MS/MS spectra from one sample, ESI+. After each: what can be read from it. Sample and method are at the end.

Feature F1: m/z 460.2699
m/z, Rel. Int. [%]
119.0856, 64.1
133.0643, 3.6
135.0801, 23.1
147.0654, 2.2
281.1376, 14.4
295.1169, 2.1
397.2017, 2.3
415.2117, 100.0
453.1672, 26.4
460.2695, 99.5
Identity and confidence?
Precursor loses C2H7N to 415.2117. Tentative composition C26H38NO6+. Observed at 0.9 min.

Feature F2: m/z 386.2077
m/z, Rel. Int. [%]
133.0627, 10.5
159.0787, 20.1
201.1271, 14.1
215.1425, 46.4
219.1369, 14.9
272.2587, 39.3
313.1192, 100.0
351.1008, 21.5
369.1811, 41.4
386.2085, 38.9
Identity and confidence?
Precursor loses NH3 to 369.1811. Tentative composition C21H28N3O4+. A better scan would help confirm this. Observed at 1.1 min.

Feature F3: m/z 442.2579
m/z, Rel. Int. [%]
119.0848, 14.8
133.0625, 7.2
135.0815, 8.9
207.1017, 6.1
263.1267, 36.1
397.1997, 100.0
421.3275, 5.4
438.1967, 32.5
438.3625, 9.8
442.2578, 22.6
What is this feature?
Precursor loses C2H7N to 397.1997. Tentative composition C26H36NO5+. May be an in-source fragment. Observed at 1.1 min.

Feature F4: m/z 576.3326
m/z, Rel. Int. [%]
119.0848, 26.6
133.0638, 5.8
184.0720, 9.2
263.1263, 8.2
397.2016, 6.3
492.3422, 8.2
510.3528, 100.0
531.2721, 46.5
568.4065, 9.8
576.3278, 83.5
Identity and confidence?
Precursor loses C2H7N to 531.2721. Small ions: 119.0848 C9H11+. Observed at 2.0 min.

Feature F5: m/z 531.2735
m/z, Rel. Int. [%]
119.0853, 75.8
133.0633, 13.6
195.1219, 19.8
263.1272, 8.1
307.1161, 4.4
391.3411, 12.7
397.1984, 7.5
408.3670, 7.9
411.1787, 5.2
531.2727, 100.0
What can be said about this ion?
Tentative composition C33H39O6+. This ion alone may not settle the call. Observed at 2.6 min.

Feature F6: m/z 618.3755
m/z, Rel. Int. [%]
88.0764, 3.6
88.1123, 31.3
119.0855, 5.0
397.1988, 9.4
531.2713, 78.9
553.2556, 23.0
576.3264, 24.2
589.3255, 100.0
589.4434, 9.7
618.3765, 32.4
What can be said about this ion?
Precursor loses C3H6 to 576.3264. Small ions: 88.1123 C5H14N+. Observed at 2.9 min.

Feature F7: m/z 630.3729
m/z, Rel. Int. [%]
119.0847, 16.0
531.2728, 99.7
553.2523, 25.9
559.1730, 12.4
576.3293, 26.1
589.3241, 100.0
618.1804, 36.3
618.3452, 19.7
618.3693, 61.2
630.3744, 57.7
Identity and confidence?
Small ions: 119.0847 C9H11+. Observed at 2.9 min.

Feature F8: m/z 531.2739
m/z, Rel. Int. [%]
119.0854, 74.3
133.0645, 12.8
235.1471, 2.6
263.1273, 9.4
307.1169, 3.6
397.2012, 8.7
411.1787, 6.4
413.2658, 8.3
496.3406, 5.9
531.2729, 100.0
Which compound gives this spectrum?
Tentative composition C33H39O6+. This ion alone may not settle the call. Observed at 3.1 min.

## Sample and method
Species: Mus musculus
Time: 10 months
Treatment: maternal control diet, no BPA
Material: plasma
Data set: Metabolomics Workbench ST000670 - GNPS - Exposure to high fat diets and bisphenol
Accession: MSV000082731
